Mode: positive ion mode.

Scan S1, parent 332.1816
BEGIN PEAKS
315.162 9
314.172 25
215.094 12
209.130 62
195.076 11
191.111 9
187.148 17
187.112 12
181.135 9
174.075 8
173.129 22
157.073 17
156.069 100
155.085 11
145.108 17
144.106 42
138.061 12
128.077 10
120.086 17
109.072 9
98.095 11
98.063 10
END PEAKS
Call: Ion C14H26N3O6+, likely [M+H]+ of C14H25N3O6; structure open. This scan alone may not settle the call. Retention 2.2 min.

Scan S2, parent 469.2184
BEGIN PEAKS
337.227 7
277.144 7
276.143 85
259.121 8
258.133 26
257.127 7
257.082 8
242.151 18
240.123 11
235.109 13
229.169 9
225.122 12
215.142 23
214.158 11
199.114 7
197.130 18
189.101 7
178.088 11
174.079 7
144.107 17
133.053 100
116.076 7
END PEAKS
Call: No confident match or formula. Retention 3.2 min.

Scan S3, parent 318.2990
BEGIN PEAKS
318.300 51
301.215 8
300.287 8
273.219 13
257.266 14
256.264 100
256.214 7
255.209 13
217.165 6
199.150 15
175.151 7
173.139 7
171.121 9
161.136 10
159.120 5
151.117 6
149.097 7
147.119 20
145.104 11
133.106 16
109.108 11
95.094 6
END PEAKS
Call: Composition C18H40NO3+; not identified further. Retention 5.0 min.

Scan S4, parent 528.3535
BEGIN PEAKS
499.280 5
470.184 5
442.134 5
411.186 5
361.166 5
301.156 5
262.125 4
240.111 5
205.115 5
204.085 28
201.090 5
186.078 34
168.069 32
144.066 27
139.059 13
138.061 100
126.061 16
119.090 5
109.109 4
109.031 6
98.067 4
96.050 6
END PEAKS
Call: Composition C28H50NO8+; not identified further. Much of the strong signal is not assigned to this ion. Retention 5.1 min.

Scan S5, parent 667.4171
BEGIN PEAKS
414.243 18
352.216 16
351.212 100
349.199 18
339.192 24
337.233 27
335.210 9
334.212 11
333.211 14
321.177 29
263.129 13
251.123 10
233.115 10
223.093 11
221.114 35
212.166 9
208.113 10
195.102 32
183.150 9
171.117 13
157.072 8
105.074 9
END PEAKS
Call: Ion formula probably C38H60NaO8+. Retention 5.7 min.

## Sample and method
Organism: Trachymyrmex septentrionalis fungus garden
Instrument: maXis
Time: day 4
Material: fungus garden
Treatment: untreated (dry)
Extract: dichloromethane:methanol 2:1
Data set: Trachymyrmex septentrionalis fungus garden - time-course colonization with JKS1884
